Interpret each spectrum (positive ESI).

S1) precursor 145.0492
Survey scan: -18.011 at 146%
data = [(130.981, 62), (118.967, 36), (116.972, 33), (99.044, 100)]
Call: The ion is C6H9O4+. Possibly formed in the source. It comes off at 1234 s. Energy setting: 30.

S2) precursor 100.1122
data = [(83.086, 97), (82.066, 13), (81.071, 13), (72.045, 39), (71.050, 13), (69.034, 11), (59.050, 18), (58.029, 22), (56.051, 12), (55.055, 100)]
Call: Best ion formula, uncertain: C6H14N+. This spectrum alone may not be enough to confirm it. Estimated probability 0.67. It comes off at 1235 s. Energy setting: 30.
Ranked candidates for C6H13N [M+H]+: Cyclohexylamine, NC1CCCCC1, p=34%; not listed, p=66%
Peaks: 83.086 C6H11+ (NH3 lost); 56.051 C3H6N+ (C3H8 lost); 55.055 C4H7+ (C2H7N lost)

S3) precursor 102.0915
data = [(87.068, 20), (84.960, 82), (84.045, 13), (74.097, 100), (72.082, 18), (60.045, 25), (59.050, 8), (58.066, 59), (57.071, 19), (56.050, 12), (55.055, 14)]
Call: Best ion formula, uncertain: C5H12NO+. Estimated probability 0.84. It comes off at 1235 s. Energy setting: 30.
Peaks: 74.097 C4H12N+ (CO lost); 72.082 C4H10N+ (CH2O lost); 60.045 C2H6NO+ (C3H6 lost); 59.050 C3H7O+ (C2H5N lost); 58.066 C3H8N+ (C2H4O lost); 57.071 C4H9+ (CH3NO lost); 56.050 C3H6N+ (C2H6O lost); 55.055 C4H7+ (CH5NO lost)

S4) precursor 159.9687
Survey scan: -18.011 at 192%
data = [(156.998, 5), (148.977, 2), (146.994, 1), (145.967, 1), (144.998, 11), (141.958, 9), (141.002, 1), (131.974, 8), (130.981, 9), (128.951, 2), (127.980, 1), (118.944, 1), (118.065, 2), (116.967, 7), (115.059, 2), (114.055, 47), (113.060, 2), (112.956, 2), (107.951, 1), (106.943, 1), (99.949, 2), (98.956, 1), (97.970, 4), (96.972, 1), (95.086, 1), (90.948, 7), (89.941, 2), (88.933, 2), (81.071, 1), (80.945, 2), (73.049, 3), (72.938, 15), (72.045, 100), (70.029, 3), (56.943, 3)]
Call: Reads as inorganic or metal-containing ion. A better scan would help confirm this. Estimated probability 0.78. It comes off at 1236 s. Energy setting: 30.

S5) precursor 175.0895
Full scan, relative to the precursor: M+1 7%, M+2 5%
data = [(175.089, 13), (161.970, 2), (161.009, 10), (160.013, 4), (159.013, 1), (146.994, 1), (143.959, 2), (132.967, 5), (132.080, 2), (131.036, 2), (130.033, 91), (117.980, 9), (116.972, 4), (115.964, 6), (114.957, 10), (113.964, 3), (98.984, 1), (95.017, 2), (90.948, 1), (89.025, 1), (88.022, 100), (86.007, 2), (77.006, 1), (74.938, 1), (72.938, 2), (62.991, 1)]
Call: C7H15N2OS+; most likely C7H14N2OS as [M+H]+. No structure assigned. Estimated probability 0.89. It comes off at 1237 s. Energy setting: 30.
Ranked candidates for C7H14N2OS [M+H]+: N,N-dimethylmorpholine-4-carbothioamide, CN(C)C(=S)N1CCOCC1, p=36%; not listed, p=64%
Peaks: 175.089 C7H15N2OS+ (precursor); 130.033 C5H8NOS+ (C2H7N lost); 88.022 C3H6NS+ (C4H9NO lost)

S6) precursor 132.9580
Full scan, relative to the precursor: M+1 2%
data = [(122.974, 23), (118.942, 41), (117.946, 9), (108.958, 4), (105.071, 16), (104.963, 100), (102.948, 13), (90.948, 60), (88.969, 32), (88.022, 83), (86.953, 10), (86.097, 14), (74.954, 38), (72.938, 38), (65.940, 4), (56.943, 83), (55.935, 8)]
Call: Reads as inorganic or metal-containing ion. Estimated probability 0.80. It comes off at 1239 s. Energy setting: 30.

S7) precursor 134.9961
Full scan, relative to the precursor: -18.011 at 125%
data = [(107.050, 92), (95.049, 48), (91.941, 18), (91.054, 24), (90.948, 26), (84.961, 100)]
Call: Not annotated. It comes off at 1239 s. Energy setting: 30.

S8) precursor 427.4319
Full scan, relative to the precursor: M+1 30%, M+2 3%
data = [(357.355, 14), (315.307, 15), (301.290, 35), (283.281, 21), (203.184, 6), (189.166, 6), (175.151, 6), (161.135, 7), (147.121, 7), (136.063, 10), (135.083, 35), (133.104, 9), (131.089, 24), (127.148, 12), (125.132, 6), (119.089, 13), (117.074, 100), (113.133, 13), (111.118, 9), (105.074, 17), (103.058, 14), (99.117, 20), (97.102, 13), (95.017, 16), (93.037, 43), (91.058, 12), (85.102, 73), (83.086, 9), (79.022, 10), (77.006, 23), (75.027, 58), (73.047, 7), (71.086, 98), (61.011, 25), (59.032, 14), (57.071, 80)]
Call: Small ions: 136.063 C5H6N5+, 127.148 C9H19+, 113.133 C8H17+, 111.118 C8H15+, 99.117 C7H15+, 97.102 C7H13+, 85.102 C6H13+, 83.086 C6H11+, 71.086 C5H11+. It comes off at 1240 s. Energy setting: 30.

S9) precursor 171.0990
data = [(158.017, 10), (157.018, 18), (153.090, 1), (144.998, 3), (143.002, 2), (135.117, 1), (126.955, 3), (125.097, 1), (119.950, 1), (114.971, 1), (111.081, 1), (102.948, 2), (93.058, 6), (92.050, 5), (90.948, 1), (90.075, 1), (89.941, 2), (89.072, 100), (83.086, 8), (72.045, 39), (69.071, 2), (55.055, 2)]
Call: Best ion formula, uncertain: C12H12N+. What was isolated is the M+1 isotope of that ion. It comes off at 1240 s. Energy setting: 30.

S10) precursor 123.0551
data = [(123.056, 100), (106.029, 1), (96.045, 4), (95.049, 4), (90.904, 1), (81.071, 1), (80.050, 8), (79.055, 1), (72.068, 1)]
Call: Tentatively Nicotinamide, NC(=O)c1cccnc1 (C6H6N2O, [M+H]+). Likely class: Pyridines and derivatives. Estimated probability 0.55. It comes off at 1241 s. Energy setting: 30.
Ranked candidates for C6H6N2O [M+H]+: Nicotinamide, NC(=O)c1cccnc1, p=55%; Isonicotinamide, NC(=O)c1ccncc1, p=5%; not listed, p=40%
Peaks: 123.056 C6H7N2O+ (precursor); 106.029 C6H4NO+ (NH3 lost); 96.045 C5H6NO+ (HCN lost); 80.050 C5H6N+ (HNCO lost)

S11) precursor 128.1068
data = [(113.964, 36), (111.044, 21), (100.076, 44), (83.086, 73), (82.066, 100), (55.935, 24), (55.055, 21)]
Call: C7H14NO+; most likely C7H13NO as [M+H]+. No structure assigned. Estimated probability 0.87. It comes off at 1241 s. Energy setting: 30.
Ranked candidates for C7H13NO [M+H]+: N-Cyclohexylformamide, O=CNC1CCCCC1, p=25%; Cyclohexanecarboxamide, NC(=O)C1CCCCC1, p=4%; not listed, p=71%
Peaks: 100.076 C5H10NO+ (C2H4 lost); 83.086 C6H11+ (CH3NO lost); 82.066 C5H8N+ (C2H6O lost); 55.055 C4H7+ (C3H7NO lost)

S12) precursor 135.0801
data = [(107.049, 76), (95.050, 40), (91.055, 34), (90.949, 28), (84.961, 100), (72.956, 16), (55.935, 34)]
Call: The ion is C9H11O+. It comes off at 1241 s. Energy setting: 30.

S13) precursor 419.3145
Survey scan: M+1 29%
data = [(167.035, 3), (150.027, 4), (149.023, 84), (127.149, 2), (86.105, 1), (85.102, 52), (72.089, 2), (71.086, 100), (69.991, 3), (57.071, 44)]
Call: Small ions: 85.102 C6H13+, 71.086 C5H11+. It comes off at 1242 s. Energy setting: 30.

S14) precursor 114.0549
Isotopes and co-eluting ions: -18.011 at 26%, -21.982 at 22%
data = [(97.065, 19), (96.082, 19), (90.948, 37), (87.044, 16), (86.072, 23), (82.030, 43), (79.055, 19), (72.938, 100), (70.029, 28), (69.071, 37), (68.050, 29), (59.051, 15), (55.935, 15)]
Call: Best ion formula, uncertain: C5H8NO2+. It comes off at 1242 s. Energy setting: 30.

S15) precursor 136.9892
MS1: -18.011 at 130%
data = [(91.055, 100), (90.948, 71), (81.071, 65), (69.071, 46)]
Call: Probably not a sample metabolite as such: iron adduct ion, FeC2H9O3+. A better scan would help confirm this. Estimated probability 0.94. It comes off at 1242 s. Energy setting: 30.

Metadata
Source: Homo sapiens
MS platform: Agilent 6545 QTOF
Sample: material: breast cancer cells; genotype: control (empty vector); extract: 80% methanol; strain: MDA-MB-231; chromatography: Reversed phase; Agilent InfityLab Poroshell 120 SB-C18 (100 x 2.1mm, 2.7um)
Project: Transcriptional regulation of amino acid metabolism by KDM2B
